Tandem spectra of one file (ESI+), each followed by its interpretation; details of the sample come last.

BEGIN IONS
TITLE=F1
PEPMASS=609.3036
529.749 5
500.198 4
380.312 6
355.166 5
350.152 6
334.141 5
323.151 8
322.147 8
315.145 16 C16H19N4O3+
304.096 7 C19H14NO3+
303.086 29
301.070 8
296.166 4
295.161 13 C10H23N4O6+
263.055 5
261.159 6 C15H21N2O2+
249.156 7 C9H21N4O4+
229.103 4
227.187 5
219.147 7
218.141 4
191.083 4
187.116 5
187.085 6 C11H11N2O+
179.036 8
169.132 5 C9H17N2O+
165.104 4
160.096 9
159.093 100
153.018 18 C7H5O4+
136.076 18 C8H10NO+
130.068 5
129.049 5
120.081 15 C8H10N+
113.073 4
86.096 32 C5H12N+
END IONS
Tentative composition C31H41N6O7+. Retention time: 2.9 min.

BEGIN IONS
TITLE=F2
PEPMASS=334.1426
324.654 4
322.333 4
299.069 5
292.081 4
280.098 7
276.107 5
275.284 4
271.077 6
268.093 4
250.130 5
235.119 5
214.130 4
211.106 4
211.025 4
206.097 4 C15H12N+
168.052 4
151.123 4
137.078 5
136.075 44 C8H10NO+
121.086 5
120.080 100 C8H10N+
119.051 15
107.051 5
103.056 12
94.074 3
91.056 12
86.094 6
80.050 3
END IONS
Tentative composition C21H20NO3+. Retention time: 3.0 min.
Possible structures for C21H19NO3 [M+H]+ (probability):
CC(=O)NC(Cc1ccccc1)C(=O)Oc1ccc2ccccc2c1 (47%)
something else (53%)

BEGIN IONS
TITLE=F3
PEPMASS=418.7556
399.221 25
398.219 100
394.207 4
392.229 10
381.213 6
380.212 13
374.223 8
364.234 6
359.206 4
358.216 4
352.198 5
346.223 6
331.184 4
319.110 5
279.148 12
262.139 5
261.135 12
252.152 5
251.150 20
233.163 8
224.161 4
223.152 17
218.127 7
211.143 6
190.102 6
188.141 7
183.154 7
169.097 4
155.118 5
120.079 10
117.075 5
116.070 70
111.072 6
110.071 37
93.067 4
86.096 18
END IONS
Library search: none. No confident formula. Low-mass fragments fit 116.070 C5H10NO2+, 110.071 C5H8N3+, 86.096 C5H12N+. Possible markers: 110.071 (histidine immonium), 86.096 (leucine or isoleucine immonium). Retention time: 3.0 min.

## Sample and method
Source given for the study: multiple bacteria species
Instrument: maXis
Medium: fecal culture medium with bile salts
Time: 72 h anaerobic incubation
Method: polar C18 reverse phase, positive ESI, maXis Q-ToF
Strain: Clostridium sp. 7_2_43FAA
Material: bacterial culture
Extract: methanol
Data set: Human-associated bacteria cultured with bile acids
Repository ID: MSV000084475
